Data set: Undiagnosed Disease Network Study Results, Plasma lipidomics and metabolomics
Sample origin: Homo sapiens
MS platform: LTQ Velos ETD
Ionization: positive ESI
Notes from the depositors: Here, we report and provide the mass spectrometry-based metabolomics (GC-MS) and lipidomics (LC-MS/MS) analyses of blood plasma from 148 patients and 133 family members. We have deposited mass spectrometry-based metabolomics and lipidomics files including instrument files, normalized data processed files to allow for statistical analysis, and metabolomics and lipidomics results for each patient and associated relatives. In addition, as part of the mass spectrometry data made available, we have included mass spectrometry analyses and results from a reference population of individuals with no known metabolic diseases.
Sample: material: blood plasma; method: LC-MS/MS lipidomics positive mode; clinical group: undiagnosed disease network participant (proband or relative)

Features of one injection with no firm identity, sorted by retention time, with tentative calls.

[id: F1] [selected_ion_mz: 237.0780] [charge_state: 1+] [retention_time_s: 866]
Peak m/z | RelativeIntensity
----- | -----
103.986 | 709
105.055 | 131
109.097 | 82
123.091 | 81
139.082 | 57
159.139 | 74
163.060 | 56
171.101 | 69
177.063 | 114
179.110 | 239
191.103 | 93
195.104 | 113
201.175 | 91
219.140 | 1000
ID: Small ions: 163.060 C6H11O5+, 105.055 C4H9O3+.

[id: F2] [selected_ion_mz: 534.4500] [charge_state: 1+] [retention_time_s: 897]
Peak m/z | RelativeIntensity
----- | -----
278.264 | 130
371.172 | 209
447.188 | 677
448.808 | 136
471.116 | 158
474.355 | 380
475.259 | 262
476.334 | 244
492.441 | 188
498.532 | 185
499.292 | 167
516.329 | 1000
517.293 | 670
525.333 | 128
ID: Best ion formula, uncertain: C33H60NO4+. A better scan would help confirm this. Some main peaks are unassigned, so the spectrum may be mixed.

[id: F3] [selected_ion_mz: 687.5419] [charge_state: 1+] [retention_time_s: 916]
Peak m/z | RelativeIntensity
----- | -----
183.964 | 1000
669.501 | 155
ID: Likely inorganic or metal-containing ion. Estimated probability 0.65.

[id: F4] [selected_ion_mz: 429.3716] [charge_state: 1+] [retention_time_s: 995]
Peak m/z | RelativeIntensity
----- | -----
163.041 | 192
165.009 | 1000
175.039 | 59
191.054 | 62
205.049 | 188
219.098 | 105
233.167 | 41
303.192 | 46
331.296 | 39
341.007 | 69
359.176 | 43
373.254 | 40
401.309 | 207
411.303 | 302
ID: The ion is C29H49O2+. A better scan would help confirm this. Some main peaks are unassigned, so the spectrum may be mixed.

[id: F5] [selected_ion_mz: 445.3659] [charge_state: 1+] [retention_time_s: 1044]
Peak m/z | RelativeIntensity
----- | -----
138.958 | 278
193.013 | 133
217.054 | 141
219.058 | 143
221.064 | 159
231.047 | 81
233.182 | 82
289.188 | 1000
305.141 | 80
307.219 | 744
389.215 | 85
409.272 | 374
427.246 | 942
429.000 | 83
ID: Best ion formula, uncertain: C29H49O3+. A better scan would help confirm this. Some main peaks are unassigned, so the spectrum may be mixed.

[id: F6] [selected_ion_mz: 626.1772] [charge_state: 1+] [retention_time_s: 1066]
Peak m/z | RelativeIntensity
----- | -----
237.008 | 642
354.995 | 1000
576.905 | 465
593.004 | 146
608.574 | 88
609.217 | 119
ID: Likely siloxane background ion. A better scan would help confirm this. Estimated probability 0.93.

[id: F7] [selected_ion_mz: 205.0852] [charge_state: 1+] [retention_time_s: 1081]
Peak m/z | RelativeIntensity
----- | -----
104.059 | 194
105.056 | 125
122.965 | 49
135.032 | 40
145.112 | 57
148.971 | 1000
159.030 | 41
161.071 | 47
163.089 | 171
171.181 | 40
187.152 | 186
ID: Best ion formula, uncertain: C12H13O3+. A better scan would help confirm this. Some main peaks are unassigned, so the spectrum may be mixed.

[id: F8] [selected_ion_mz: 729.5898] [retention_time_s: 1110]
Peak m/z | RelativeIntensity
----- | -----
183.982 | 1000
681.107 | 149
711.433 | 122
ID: The ion is C41H82N2O6P+. A better scan would help confirm this. Some main peaks are unassigned, so the spectrum may be mixed.

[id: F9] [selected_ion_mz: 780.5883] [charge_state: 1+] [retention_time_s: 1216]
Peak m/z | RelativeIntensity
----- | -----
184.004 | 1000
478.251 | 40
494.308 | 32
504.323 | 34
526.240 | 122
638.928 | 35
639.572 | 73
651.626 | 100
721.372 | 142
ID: Best ion formula, uncertain: C45H83NO7P+.
Annotated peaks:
- 651.626: C42H83O4+ (C3NO3P lost)
- 639.572: C43H75O3+ (C2H8NO4P lost)

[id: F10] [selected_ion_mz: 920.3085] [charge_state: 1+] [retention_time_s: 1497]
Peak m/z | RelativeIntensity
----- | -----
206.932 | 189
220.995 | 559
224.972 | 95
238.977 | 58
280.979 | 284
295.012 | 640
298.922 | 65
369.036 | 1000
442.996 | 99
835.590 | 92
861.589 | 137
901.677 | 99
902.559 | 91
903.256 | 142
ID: Likely siloxane background ion. A better scan would help confirm this. Estimated probability 0.93.

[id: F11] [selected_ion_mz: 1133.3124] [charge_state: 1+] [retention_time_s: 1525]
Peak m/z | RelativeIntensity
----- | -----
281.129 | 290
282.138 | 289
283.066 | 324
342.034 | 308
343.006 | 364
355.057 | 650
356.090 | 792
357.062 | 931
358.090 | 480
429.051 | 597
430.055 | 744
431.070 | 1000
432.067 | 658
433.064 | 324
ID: Likely siloxane background ion. A better scan would help confirm this. Estimated probability 0.93.

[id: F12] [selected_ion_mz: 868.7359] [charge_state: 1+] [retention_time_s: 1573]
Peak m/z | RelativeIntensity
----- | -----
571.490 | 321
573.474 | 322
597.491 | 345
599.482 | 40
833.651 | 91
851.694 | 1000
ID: The ion is C55H98NO6+.

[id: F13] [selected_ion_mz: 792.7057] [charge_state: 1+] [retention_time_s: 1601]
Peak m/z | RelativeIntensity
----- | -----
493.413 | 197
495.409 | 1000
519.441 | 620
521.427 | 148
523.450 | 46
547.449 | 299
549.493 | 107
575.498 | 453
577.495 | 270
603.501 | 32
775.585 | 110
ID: The ion is C49H94NO6+.

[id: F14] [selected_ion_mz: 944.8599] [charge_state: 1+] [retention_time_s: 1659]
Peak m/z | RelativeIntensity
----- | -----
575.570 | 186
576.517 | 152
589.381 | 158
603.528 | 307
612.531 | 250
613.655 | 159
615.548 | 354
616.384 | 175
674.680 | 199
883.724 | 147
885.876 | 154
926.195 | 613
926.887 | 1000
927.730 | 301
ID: The ion is C60H114NO6+.

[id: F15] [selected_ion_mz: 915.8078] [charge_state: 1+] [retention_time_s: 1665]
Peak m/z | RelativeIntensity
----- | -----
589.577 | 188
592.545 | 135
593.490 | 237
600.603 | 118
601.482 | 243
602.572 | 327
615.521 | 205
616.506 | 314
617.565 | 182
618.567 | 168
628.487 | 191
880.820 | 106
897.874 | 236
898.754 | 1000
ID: The ion is C57H107N2O6+. This ion alone may not settle the call.

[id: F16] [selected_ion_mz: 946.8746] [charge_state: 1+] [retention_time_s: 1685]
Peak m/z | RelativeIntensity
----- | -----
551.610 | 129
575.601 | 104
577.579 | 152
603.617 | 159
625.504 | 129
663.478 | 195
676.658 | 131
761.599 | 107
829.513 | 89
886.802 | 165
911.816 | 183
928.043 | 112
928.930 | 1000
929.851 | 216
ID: Best ion formula, uncertain: C60H116NO6+.

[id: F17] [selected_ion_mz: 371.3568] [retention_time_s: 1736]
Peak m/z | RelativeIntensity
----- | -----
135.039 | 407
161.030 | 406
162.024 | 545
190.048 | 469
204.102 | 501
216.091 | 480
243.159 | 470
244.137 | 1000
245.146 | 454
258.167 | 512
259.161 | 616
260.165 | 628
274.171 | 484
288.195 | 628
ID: Best ion formula, uncertain: C27H45+. What was isolated is the M+2 isotope of that ion.

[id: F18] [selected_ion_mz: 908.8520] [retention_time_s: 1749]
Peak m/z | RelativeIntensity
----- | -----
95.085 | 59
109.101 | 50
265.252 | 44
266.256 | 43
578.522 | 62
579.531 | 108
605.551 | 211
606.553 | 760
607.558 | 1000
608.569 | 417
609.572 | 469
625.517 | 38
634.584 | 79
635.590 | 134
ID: Best ion formula, uncertain: C57H112NO6+. What was isolated is the M+2 isotope of that ion.

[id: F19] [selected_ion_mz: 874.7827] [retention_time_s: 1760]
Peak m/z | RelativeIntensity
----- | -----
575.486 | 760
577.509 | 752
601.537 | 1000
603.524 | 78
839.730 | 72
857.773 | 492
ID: The ion is C55H104NO6+.

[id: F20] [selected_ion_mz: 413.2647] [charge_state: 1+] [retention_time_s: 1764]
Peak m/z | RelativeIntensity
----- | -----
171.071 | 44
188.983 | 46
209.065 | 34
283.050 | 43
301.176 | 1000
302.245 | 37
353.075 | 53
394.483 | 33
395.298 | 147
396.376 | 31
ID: Best ion formula, uncertain: C24H38NaO4+. Class: Phenol esters. Estimated probability 0.71.
Annotated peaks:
- 301.176: C17H26NaO3+ (C7H12O lost)

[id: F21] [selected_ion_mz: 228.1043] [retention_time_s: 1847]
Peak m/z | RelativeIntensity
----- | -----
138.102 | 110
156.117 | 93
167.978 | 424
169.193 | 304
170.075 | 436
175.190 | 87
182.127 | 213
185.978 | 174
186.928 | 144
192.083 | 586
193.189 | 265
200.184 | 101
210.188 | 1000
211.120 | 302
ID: Mass differences fit 2 H2O to 192.083.
